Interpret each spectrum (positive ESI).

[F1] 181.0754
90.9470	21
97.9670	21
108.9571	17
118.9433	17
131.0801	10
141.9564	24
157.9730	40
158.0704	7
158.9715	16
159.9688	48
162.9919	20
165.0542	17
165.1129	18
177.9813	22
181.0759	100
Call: Reads as inorganic or metal-containing ion. A better scan would help confirm this. Estimated probability 0.73. RT 1.8 min.

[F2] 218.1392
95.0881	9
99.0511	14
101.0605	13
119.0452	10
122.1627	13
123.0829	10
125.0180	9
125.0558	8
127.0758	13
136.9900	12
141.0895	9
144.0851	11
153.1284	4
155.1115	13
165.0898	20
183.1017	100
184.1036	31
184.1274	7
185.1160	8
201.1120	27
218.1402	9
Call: C10H20NO4+; most likely C10H16O4 as [M+NH4]+. No structure assigned. A better scan would help confirm this. Estimated probability 0.92. RT 2.1 min.
Candidates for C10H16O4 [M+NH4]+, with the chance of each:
6,9-dioxo-decanoic acid, CC(=O)CCC(=O)CCCCC(=O)O, p=21%
something else, p=79%
Peak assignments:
m/z 218.1402 C10H20NO4+ (precursor)
m/z 201.1120 C10H17O4+
m/z 183.1017 C10H15O3+
m/z 165.0898 C10H13O2+
m/z 141.0895 C8H13O2+
m/z 127.0758 C7H11O2+
m/z 101.0605 C5H9O2+

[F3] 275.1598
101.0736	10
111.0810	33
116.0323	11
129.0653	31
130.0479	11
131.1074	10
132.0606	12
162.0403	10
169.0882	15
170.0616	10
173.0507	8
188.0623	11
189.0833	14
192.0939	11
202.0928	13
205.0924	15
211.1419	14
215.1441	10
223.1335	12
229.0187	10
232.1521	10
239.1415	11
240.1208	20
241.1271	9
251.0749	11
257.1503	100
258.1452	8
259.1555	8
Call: Tentative composition C12H23N2O5+. A better scan would help confirm this. Estimated probability 0.81. RT 2.1 min.
Candidates, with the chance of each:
2-[[(E)-hept-2-enoyl]amino]pentanedioic acid, CCCCC=CC(=O)NC(CCC(=O)O)C(=O)O as [M+NH4]+, p=11%
N(2)-(3-hydroxy-3-methylhexanoyl)-glutamine, CCCC(C)(O)CC(=O)NC(CCC(N)=O)C(=O)O as [M+H]+, p=6%
something else, p=83%
Peak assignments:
m/z 257.1503 C12H21N2O4+
m/z 240.1208 C12H18NO4+
m/z 232.1521 C11H22NO4+
m/z 211.1419 C11H19N2O2+
m/z 162.0403 C5H8NO5+
m/z 131.1074 C7H15O2+
m/z 129.0653 C5H9N2O2+
m/z 111.0810 C7H11O+

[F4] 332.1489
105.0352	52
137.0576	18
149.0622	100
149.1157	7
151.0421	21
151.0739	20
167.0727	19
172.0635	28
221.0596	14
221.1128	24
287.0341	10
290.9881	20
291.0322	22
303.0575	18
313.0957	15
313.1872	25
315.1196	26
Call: Tentative composition C18H22NO5+. A better scan would help confirm this. Much of the strong signal is not assigned to this ion. RT 2.0 min.

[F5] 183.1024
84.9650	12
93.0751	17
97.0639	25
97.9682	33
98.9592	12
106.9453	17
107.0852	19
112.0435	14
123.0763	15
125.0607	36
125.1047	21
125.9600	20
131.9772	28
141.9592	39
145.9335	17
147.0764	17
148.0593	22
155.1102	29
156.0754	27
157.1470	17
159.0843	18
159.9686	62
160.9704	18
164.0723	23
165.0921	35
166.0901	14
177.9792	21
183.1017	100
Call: Tentative composition C10H15O3+. Much of the strong signal is not assigned to this ion. RT 2.1 min.

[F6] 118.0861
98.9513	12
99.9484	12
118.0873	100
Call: Ion formula C5H12NO2+; adduct and structure open. A better scan would help confirm this. RT 1.8 min.

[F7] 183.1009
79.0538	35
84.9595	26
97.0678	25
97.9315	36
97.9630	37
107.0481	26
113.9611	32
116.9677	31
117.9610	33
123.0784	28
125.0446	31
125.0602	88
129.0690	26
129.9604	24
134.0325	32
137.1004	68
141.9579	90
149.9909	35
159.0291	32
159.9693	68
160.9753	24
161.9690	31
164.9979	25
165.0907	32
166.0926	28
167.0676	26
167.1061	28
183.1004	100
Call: Tentative composition C10H15O3+. Much of the strong signal is not assigned to this ion. RT 2.0 min.

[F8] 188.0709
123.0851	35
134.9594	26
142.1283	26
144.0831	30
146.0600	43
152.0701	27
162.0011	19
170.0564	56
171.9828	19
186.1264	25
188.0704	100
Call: Ion formula C11H10NO2+; adduct and structure open. RT 1.1 min.

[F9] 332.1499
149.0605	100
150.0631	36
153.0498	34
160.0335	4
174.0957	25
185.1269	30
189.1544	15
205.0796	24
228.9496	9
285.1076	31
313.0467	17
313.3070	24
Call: Tentative composition C18H22NO5+. A better scan would help confirm this. RT 1.9 min.

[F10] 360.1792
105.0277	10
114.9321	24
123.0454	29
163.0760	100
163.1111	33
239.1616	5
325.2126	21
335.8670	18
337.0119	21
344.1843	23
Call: Tentative composition C20H26NO5+. A better scan would help confirm this. Estimated probability 0.68. RT 1.6 min.
Peak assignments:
m/z 163.1111 C11H15O+
m/z 163.0760 C10H11O2+
m/z 123.0454 C7H7O2+

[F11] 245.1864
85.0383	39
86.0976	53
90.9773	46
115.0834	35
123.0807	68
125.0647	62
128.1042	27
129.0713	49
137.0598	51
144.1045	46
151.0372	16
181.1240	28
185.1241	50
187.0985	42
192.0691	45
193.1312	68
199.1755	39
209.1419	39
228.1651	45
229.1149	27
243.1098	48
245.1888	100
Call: Small ions: 86.0976 C5H12N+, 85.0383 C3H5N2O+. Commonly read as 86.0976 (leucine or isoleucine immonium), though other structures fit. RT 2.1 min.

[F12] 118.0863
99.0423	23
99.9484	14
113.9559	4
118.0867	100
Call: Ion formula C5H12NO2+; adduct and structure open. A better scan would help confirm this. RT 1.9 min.

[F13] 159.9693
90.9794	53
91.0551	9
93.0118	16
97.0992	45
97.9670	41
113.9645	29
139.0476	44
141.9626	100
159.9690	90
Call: Tentative composition C4H2NO4S+. A better scan would help confirm this. RT 1.3 min.

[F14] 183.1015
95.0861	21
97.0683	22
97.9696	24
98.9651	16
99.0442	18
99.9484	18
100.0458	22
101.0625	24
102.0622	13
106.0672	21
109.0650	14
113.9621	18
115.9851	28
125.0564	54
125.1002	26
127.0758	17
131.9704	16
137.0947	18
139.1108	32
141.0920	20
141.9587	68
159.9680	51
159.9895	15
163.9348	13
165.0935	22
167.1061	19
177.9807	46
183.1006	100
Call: Tentative composition C10H15O3+. Much of the strong signal is not assigned to this ion. RT 2.1 min.

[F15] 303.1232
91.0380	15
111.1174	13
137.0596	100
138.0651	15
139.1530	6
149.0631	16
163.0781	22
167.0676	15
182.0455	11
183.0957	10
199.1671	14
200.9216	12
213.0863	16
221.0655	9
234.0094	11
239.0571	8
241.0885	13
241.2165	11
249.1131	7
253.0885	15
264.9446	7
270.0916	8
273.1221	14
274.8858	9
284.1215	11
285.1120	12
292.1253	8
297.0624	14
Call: Tentative composition C17H19O5+. Much of the strong signal is not assigned to this ion. RT 2.1 min.

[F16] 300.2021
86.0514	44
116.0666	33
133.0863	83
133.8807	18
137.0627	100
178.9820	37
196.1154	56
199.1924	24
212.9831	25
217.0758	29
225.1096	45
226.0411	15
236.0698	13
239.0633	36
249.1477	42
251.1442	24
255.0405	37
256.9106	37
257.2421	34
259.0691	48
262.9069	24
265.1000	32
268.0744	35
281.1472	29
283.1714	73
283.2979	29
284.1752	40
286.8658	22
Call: Ion formula C12H30NO7+; adduct and structure open. A better scan would help confirm this. Much of the strong signal is not assigned to this ion. RT 2.1 min.

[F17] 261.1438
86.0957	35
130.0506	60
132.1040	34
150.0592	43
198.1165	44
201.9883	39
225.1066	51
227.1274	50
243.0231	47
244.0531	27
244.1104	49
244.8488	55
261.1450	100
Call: Ion formula C11H21N2O5+; adduct and structure open. A better scan would help confirm this. Much of the strong signal is not assigned to this ion. RT 1.7 min.

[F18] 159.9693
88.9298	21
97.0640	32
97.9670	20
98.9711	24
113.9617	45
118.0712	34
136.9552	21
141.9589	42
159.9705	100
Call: Tentative composition C4H2NO4S+. A better scan would help confirm this. RT 1.3 min.

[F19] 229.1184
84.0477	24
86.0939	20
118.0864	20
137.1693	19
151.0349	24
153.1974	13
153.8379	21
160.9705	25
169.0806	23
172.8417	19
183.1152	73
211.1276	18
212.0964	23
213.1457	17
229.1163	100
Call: Ion formula C10H17N2O4+; adduct and structure open. A better scan would help confirm this. RT 1.2 min.

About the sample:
Sample origin: Homo sapiens
Mass spectrometer: maXis
This injection: method: C18 positive ESI, maXis Q-TOF; time: week 8; material: skin swab, Arm; clinical group: healthy; treatment: personal products resumed
Dataset: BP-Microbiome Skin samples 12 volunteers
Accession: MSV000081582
